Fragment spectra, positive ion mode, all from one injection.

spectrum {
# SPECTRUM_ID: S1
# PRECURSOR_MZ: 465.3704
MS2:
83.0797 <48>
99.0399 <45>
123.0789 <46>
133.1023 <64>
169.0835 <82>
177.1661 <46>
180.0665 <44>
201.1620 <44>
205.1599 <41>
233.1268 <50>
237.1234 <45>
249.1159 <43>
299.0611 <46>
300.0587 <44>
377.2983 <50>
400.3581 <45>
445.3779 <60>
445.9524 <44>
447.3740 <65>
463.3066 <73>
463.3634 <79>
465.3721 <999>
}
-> Ion formula C30H50NaO2+; adduct and structure open. Another ion of the same compound would help confirm this. Elutes at 11.2 min.

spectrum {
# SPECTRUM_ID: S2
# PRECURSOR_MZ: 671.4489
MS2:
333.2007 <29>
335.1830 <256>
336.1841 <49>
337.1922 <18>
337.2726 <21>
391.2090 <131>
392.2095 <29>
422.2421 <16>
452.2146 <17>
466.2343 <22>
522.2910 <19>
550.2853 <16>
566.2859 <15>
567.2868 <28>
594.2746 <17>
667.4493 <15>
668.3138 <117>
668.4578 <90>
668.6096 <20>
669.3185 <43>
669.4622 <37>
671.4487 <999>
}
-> Fragments: 391.2090 C20H32NaO6+, 335.1830 C17H28NaO5+. Tentative composition C38H64NaO8+. Elutes at 11.0 min.

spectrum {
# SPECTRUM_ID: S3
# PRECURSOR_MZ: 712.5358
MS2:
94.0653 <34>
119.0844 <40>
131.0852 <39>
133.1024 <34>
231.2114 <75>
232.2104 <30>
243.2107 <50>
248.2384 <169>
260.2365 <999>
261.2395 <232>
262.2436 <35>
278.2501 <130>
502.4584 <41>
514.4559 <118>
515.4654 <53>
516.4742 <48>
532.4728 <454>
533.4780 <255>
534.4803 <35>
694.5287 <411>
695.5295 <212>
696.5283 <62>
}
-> Losses from the precursor: C6H12O6 to 532.4728. Assigned ions: 533.4780 C31H65O6+, 532.4728 C34H62NO3+, 515.4654 C31H63O5+, 260.2365 C18H30N+, 243.2107 C18H27+, 231.2114 C17H27+. A weak lead: HexCer 34:3;O3, C40H73NO9, [M+H]+. Estimated probability 0.58. Elutes at 10.9 min.

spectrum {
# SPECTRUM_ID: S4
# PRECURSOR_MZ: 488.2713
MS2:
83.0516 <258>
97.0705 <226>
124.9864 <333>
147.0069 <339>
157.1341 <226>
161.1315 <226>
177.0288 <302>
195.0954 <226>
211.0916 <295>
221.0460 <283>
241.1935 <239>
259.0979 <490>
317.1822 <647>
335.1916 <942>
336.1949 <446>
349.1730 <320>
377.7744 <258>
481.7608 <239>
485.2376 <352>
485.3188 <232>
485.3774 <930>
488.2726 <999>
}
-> Low-mass fragments fit 157.1341 C8H17N2O+. Formula: undetermined. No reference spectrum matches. Elutes at 11.1 min.

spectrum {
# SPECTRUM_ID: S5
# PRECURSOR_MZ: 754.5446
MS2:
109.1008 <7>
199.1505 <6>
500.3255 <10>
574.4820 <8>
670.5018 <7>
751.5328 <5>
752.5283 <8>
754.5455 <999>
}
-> Losses from the precursor: C6H12O6 to 574.4820. Ion formula C40H77NNaO10+; adduct and structure open. Another ion of the same compound would help confirm this. Elutes at 11.1 min.

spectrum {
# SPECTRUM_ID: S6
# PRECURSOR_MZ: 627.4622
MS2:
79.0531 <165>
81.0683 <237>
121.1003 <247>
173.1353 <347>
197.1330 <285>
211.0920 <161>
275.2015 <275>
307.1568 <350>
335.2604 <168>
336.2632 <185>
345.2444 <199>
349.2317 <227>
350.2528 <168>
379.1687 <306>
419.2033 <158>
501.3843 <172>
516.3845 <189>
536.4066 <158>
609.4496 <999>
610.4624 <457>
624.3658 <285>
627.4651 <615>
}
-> Losses from the precursor: H2O to 609.4496. Tentative composition C39H63O6+. This scan alone may not settle the call. Elutes at 10.9 min.

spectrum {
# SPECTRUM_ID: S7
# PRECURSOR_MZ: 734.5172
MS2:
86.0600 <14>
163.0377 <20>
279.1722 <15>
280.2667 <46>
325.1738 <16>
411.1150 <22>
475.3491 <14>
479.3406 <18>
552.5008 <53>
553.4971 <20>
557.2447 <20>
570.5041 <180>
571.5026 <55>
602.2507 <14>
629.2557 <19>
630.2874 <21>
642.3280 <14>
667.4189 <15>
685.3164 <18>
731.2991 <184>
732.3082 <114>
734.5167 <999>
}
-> Ion formula C40H73NNaO9+; adduct and structure open. Another ion of the same compound would help confirm this. Elutes at 11.0 min.

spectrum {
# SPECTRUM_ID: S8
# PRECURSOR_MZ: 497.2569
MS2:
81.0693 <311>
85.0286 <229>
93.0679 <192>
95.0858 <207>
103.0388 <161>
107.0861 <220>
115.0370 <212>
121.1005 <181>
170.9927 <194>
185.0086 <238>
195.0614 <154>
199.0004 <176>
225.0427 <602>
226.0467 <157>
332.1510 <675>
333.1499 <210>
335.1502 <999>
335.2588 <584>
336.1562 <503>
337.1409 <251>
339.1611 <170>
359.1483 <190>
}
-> Fragments: 335.2588 C21H35O3+, 225.0427 C7H13O6S+. Tentative composition C26H41O7S+. Elutes at 11.0 min.

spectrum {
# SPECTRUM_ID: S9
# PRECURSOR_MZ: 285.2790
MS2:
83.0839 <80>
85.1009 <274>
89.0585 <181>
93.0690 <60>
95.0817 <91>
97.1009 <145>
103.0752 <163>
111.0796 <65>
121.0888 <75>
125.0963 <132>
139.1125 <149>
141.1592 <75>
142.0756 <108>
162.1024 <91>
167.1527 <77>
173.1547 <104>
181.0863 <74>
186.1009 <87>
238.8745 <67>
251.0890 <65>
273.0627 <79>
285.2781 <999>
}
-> Main product ions: 139.1125 C9H15O+, 103.0752 C5H11O2+, 97.1009 C7H13+, 85.1009 C6H13+. Ion formula C18H37O2+; adduct and structure open. Elutes at 10.9 min.

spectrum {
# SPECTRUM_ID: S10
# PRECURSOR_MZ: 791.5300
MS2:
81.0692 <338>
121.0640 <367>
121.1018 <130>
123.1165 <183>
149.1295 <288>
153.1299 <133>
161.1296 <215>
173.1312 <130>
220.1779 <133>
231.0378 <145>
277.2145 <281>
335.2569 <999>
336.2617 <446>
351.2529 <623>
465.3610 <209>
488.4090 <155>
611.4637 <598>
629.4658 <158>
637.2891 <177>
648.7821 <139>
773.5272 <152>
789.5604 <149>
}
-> Tentative composition C45H75O11+. Elutes at 10.9 min.

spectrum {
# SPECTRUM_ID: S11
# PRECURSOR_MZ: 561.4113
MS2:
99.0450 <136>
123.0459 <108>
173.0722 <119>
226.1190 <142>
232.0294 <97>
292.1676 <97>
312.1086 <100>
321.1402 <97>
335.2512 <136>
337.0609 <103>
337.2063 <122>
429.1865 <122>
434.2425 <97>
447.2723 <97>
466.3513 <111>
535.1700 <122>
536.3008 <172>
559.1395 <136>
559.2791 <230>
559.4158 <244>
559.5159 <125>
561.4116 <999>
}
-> Tentative composition C32H58NaO6+. Another ion of the same compound would help confirm this. Much of the strong signal is not assigned to this ion. Elutes at 10.8 min.

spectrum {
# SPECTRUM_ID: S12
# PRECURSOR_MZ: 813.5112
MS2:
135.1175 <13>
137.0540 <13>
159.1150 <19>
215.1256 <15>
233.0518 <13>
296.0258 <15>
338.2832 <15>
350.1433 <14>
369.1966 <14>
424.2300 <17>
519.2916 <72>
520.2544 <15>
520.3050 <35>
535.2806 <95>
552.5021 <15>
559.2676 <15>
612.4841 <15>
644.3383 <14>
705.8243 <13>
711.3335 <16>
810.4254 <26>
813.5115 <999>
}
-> Tentative composition C45H74NaO11+. This scan alone may not settle the call. Elutes at 10.8 min.

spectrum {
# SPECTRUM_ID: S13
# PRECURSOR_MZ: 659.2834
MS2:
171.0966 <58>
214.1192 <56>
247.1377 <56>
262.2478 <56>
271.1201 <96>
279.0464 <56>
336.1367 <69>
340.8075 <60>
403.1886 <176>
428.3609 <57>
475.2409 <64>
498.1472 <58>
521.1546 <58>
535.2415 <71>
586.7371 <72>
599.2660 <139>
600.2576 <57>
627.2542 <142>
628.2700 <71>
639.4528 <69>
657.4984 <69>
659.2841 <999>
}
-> Tentative composition C36H44NaO10+. This scan alone may not settle the call. Elutes at 10.9 min.

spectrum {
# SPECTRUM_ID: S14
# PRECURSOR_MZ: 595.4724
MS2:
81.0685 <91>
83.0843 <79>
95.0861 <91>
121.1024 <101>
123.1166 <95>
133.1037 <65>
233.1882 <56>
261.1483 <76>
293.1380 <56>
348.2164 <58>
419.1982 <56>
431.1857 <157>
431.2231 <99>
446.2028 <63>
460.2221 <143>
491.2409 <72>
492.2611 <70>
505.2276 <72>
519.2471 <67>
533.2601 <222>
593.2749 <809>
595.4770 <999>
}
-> Low-mass fragments fit 123.1166 C9H15+, 95.0861 C7H11+. Formula: undetermined. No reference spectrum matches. Elutes at 11.1 min.

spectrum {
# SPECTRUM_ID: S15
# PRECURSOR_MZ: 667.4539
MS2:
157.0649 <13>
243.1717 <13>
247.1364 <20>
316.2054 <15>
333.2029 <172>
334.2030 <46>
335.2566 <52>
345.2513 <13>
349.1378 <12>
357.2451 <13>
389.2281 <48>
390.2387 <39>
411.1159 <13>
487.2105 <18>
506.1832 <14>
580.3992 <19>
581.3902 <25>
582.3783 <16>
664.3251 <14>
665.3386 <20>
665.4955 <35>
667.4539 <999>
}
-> Formula: undetermined. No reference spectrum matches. Elutes at 10.9 min.

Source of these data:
Organism or sample type: Citrus sinensis
Mass spectrometer: maXis 4G
Study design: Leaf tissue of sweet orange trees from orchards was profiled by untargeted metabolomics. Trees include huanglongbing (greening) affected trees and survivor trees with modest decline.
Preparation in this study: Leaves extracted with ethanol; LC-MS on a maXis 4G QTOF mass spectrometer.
Material: leaf
Extract: ethanol
Method: maXis 4G LC-MS
Study: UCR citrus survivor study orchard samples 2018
